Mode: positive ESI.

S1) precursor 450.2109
strong (>30%): 326.1391 330.1338 [C18H20NO5+] 369.1695 [C22H25O5+] 387.1816 [C22H27O6+] 397.1607 397.2108 [C20H31NO7+•] 415.1747 [C23H27O7+] 433.1895
medium (5-30%): 89.0602 [C4H9O2+] 246.0762 [C13H12NO4+] 323.1638 [C21H23O3+] 345.1707 [C20H25O5+] 351.1588 [C22H23O4+] 414.1946
Interpretation: Tentative composition C23H32NO8+. Observed at 6.0 min.

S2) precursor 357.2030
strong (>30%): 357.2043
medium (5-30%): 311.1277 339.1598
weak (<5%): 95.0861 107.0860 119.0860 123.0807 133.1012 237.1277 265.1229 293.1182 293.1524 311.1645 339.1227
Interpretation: Tentative composition C20H30NaO4+. Observed at 6.2 min.

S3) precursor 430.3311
strong (>30%): 430.3312 [precursor]
medium (5-30%): 251.1793 269.1896 [C19H25O+] 412.3206 [C27H42NO2+]
weak (<5%): 105.0700 [C8H9+] 124.1121 [C8H14N+] 126.1279 [C8H16N+] 145.1012 171.1167 [C13H15+] 195.1167 [C15H15+] 209.1320 [C16H17+] 223.1480 [C17H19+] 236.1561 [C18H20+•] 394.3104 [C27H40NO+]
Interpretation: Tentatively CC1CCC2(NC1)OC1CC3C4CC=C5CC(O)CCC5(C)C4C(O)CC3(C)C1C2C or a related isomer (C27H43NO3, [M+H]+). Class: Steroids and steroid derivatives. Observed at 7.0 min.
Candidates for C27H43NO3 [M+H]+, with the chance of each: CC1CCC2(NC1)OC1CC3C4CC=C5CC(O)CCC5(C)C4C(O)CC3(C)C1C2C (0.10) | CC1CCC2(NC1)OC1CC3C4C(O)C=C5CC(O)CCC5(C)C4CCC3(C)C1C2C (0.08) | CC1CCC2(NC1)OC1CC3C4CC=C5CC(O)CCC5(C)C4(O)CCC3(C)C1C2C (0.05) | none of these (0.77)

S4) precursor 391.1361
strong (>30%): 149.0233 [C8H5O3+] 273.1094 [C14H18NaO4+]
medium (5-30%): 107.0858 [C8H11+] 119.0861 [C9H11+] 167.0336 [C8H7O4+] 309.1852 327.1588 327.1958 345.1693 355.1526 355.1910 373.1638 373.2008 391.1323
Interpretation: Tentative composition C18H24NaO8+. Observed at 7.0 min.

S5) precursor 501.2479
strong (>30%): 107.0858 [C8H11+] 109.0651 [C7H9O+] 119.0856 [C9H11+] 121.1015 [C9H13+] 133.1012 135.0805 145.1012 147.0802 [C10H11O+] 159.1172 [C12H15+] 163.1117 [C11H15O+] 173.0966 [C12H13O+] 187.1124 [C13H15O+] 483.1990 483.2427
Interpretation: Composition C28H37O8+; not identified further. Observed at 7.2 min.

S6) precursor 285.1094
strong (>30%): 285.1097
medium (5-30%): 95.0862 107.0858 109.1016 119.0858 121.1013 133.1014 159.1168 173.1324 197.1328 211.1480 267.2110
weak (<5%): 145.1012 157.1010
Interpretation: By mass alone: 173.1324 C13H17+, 159.1168 C12H15+, 121.1013 C9H13+, 119.0858 C9H11+, 109.1016 C8H13+, 107.0858 C8H11+, 95.0862 C7H11+. Observed at 7.4 min.

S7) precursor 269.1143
strong (>30%): 269.1154 [precursor]
medium (5-30%): 81.0704 [C6H9+] 93.0703 [C7H9+] 95.0860 [C7H11+] 107.0861 [C8H11+] 119.0860 [C9H11+] 121.1015 [C9H13+] 133.1015 145.1010 159.1173 [C12H15+] 187.1486 205.1586 233.1542 251.1642
Interpretation: Composition C15H18NaO3+; not identified further. This ion alone may not settle the call. Observed at 7.6 min.

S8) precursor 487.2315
strong (>30%): 469.2598 487.2349 [precursor]
medium (5-30%): 83.0497 [C5H7O+] 107.0857 [C8H11+] 119.0858 [C9H11+] 121.1011 [C9H13+] 123.0809 [C8H11O+] 133.1013 135.0804 145.1013 147.1169 [C11H15+] 175.1120 [C12H15O+] 187.1123 [C13H15O+] 469.2100
Interpretation: Composition C27H35O8+; not identified further. A better scan would help confirm this. Observed at 7.6 min.

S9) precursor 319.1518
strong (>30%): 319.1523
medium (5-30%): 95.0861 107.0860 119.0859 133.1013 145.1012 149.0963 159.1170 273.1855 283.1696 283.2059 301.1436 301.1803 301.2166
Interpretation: By mass alone: 159.1170 C12H15+, 149.0963 C10H13O+, 119.0859 C9H11+, 107.0860 C8H11+, 95.0861 C7H11+. Observed at 7.6 min.

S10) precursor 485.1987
strong (>30%): 485.2001 [precursor]
medium (5-30%): 107.0854 [C8H11+] 109.1012 [C8H13+] 119.0854 [C9H11+] 133.1008 145.1006 161.0954 195.0627 209.0777 227.0875 281.0993 [C18H17OS+] 295.1154 [C19H19OS+] 313.1257 [C19H21O2S+] 381.1503 [C26H21O3+]
Interpretation: Tentative composition C27H33O6S+. Observed at 7.8 min.

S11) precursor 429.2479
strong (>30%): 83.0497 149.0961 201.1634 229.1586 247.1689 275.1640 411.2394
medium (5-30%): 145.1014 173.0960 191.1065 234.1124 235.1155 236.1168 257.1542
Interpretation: Precursor loses H2O to 411.2394. By mass alone: 173.0960 C12H13O+, 149.0961 C10H13O+, 83.0497 C5H7O+. Ranked ion formulas (unconfirmed): C23H33N4O4+ (score 0.19, explains 91%). Observed at 8.0 min.

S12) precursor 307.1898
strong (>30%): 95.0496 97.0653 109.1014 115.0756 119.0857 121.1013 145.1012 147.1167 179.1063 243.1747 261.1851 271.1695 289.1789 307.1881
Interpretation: Precursor loses 2 H2O to 271.1695, CH2O2 to 261.1851, CH2O2 + H2O to 243.1747. By mass alone: 147.1167 C11H15+, 121.1013 C9H13+, 119.0857 C9H11+, 115.0756 C6H11O2+, 109.1014 C8H13+, 97.0653 C6H9O+, 95.0496 C6H7O+. Observed at 8.4 min.

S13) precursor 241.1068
strong (>30%): 167.0338 [C8H7O4+] 177.0909 [C11H13O2+] 195.1015 [C11H15O3+] 223.0962 [C12H15O4+]
medium (5-30%): 95.0860 [C7H11+] 101.0236 [C4H5O3+] 111.0443 [C6H7O2+] 123.0806 [C8H11O+] 137.0961 [C9H13O+] 139.0389 [C7H7O3+] 149.0961 [C10H13O+] 159.0806 [C11H11O+] 179.1065 [C11H15O2+] 205.0858 [C12H13O3+]
Interpretation: C12H17O5+; most likely C12H16O5 as [M+H]+. No structure assigned. Observed at 8.6 min.

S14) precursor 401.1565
strong (>30%): 401.1559 [precursor]
medium (5-30%): 135.0804 233.0418 [C10H10NaO5+] 301.1042
weak (<5%): 95.0860 116.0708 165.0158 [C6H6NaO4+] 173.0960 249.0728 257.1150 [C14H18NaO3+] 290.1375 355.1885 383.1827 383.2241
Interpretation: C20H26NaO7+; most likely C20H26O7 as [M+Na]+. No structure assigned. Observed at 8.7 min.

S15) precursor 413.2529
strong (>30%): 85.0289 [C4H5O2+] 175.1115 [C12H15O+] 221.1169 [C13H17O3+] 395.2444 [C22H35O6+]
medium (5-30%): 83.0497 [C5H7O+] 121.0286 [C7H5O2+] 133.1012 137.0957 [C9H13O+] 161.0962 [C11H13O+] 203.1069 [C13H15O2+] 219.0859 [C9H15O6+] 277.1797 [C17H25O3+] 367.1887 395.1826
Interpretation: C22H37O7+; most likely C22H36O7 as [M+H]+. No structure assigned. Observed at 8.7 min.

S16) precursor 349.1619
strong (>30%): 223.0940 [C10H16NaO4+]
medium (5-30%): 179.0678 [C8H12NaO3+] 331.1902 349.1613 [precursor]
weak (<5%): 83.0497 107.0861 121.1015 133.1014 159.1171 215.1066 243.1734 253.1599 285.1848 313.1800
Interpretation: Tentative composition C17H26NaO6+. A better scan would help confirm this. Observed at 9.4 min.

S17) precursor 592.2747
strong (>30%): 135.0805 215.1067 [C14H15O2+] 539.2272 [C30H35O9+]
medium (5-30%): 93.0705 [C7H9+] 107.0859 [C8H11+] 159.1171 [C12H15+] 163.0750 [C10H11O2+] 171.1172 [C13H15+] 187.1121 [C13H15O+] 199.1120 [C14H15O+] 243.1006 261.1132 [C15H17O4+] 279.1223 493.2249 [C29H33O7+]
Interpretation: C30H42NO11+; most likely C30H38O11 as [M+NH4]+. No structure assigned. Observed at 9.8 min.

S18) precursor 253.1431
strong (>30%): 95.0859 [C7H11+] 105.0701 [C8H9+] 109.1014 [C8H13+] 119.0857 [C9H11+] 127.0752 [C7H11O2+] 133.1012 137.0597 [C8H9O2+] 137.0962 [C9H13O+] 147.1168 [C11H15+] 153.0546 [C8H9O3+] 165.0547 [C9H9O3+] 193.1222 [C12H17O2+] 221.1171 [C13H17O3+] 235.1135
Interpretation: C14H21O4+; most likely C14H20O4 as [M+H]+. No structure assigned. Observed at 9.8 min.

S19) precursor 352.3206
strong (>30%): 81.0704 [C6H9+] 95.0859 [C7H11+] 109.1015 [C8H13+] 123.1168 [C9H15+] 317.2835 335.2939
medium (5-30%): 83.0861 [C6H11+] 93.0703 [C7H9+] 97.1015 [C7H13+] 107.0858 [C8H11+] 121.1013 [C9H13+] 135.1168 [C10H15+] 149.1322 [C11H17+] 352.3215 [precursor]
Interpretation: Composition C22H42NO2+; not identified further. Observed at 9.9 min.

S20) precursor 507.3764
strong (>30%): 475.3507 [C26H48N2NaO4+] 507.3741 [precursor]
medium (5-30%): 81.0706 [C6H9+] 93.0702 [C7H9+] 95.0861 [C7H11+] 105.0705 [C8H9+] 107.0859 [C8H11+] 109.1016 [C8H13+] 119.0859 [C9H11+] 123.1173 [C9H15+] 147.1169 [C11H15+] 249.1929
weak (<5%): 121.1016 [C9H13+] 145.1016
Interpretation: C27H52N2NaO5+; most likely C27H52N2O5 as [M+Na]+. No structure assigned. Observed at 9.9 min.

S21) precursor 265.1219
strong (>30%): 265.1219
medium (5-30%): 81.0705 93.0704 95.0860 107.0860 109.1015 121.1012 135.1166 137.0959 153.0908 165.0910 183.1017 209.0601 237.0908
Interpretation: Tentative composition C18H17O2+. Observed at 9.9 min.

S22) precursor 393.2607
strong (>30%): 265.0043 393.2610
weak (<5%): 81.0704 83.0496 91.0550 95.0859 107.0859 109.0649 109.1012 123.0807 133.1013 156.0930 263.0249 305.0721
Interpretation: By mass alone: 123.0807 C8H11O+, 109.1012 C8H13+, 109.0649 C7H9O+, 107.0859 C8H11+, 95.0859 C7H11+, 91.0550 C7H7+, 83.0496 C5H7O+, 81.0704 C6H9+. Observed at 9.9 min.

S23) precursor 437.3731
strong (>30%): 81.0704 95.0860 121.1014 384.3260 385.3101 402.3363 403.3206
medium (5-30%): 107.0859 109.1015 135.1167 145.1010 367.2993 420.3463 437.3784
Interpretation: Ranked ion formulas (unconfirmed): C26H49N2O3+ (score 0.96, explains 69%). Top candidate: [M+H]+ of C26H48N2O3. If C26H49N2O3+: peaks explained: 402.3363 C26H44NO2+, 384.3260 C26H42NO+, 135.1167 C10H15+, 121.1014 C9H13+, 109.1015 C8H13+, 107.0859 C8H11+, 95.0860 C7H11+, 81.0704 C6H9+. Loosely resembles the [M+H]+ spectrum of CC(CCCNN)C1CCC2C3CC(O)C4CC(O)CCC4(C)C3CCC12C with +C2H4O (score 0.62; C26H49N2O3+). Observed at 10.3 min.

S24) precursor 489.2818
strong (>30%): 269.0994 [C11H18NaO6+] 489.2818 [precursor]
weak (<5%): 81.0706 90.9774 93.0701 95.0861 105.0704 107.0858 109.1013 119.0862 123.1168 133.1010 135.0802 135.1173
Interpretation: Tentative composition C26H42NaO7+. Observed at 10.5 min.

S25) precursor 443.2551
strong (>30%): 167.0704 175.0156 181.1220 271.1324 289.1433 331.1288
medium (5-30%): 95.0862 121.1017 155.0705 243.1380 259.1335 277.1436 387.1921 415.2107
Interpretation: By mass alone: 155.0705 C8H11O3+, 121.1017 C9H13+, 95.0862 C7H11+. Observed at 10.6 min.

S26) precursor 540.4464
strong (>30%): 89.0602 133.0860
medium (5-30%): 85.1017 [C6H13+] 97.1015 [C7H13+] 109.1021 [C8H13+] 117.0918 [C6H13O2+] 177.1124 285.2789 [C18H37O2+] 327.2019 [C14H31O8+] 329.3065 523.4180
weak (<5%): 208.2294 249.9375 439.9004
Interpretation: Tentatively CCCCCCCCCCCCCCOCCOCCOCCOCCOCCOCCOCCO or a related isomer (C28H58O8, [M+NH4]+). Observed at 11.3 min.
Candidates for C28H58O8 [M+NH4]+, with the chance of each: CCCCCCCCCCCCCCOCCOCCOCCOCCOCCOCCOCCO (0.51) | none of these (0.49)

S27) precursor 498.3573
strong (>30%): 107.0495 [C7H7O+] 163.1116 [C11H15O+] 219.1746 [C15H23O+] 247.1687 285.1481
medium (5-30%): 141.9883 171.0144 191.1066 [C12H15O2+] 229.0865 [C14H13O3+] 313.1399 313.2011 341.2130 [C22H29O3+] 369.2036 446.4894
Interpretation: C31H48NO4+; most likely C31H44O4 as [M+NH4]+. No structure assigned. Observed at 11.4 min.

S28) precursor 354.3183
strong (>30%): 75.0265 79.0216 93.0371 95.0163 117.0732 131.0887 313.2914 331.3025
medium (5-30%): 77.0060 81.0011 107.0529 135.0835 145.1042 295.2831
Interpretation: Not annotated. Observed at 12.0 min.

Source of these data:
Source given for the study: environmental samples
Acquired on: Q Exactive
Preparation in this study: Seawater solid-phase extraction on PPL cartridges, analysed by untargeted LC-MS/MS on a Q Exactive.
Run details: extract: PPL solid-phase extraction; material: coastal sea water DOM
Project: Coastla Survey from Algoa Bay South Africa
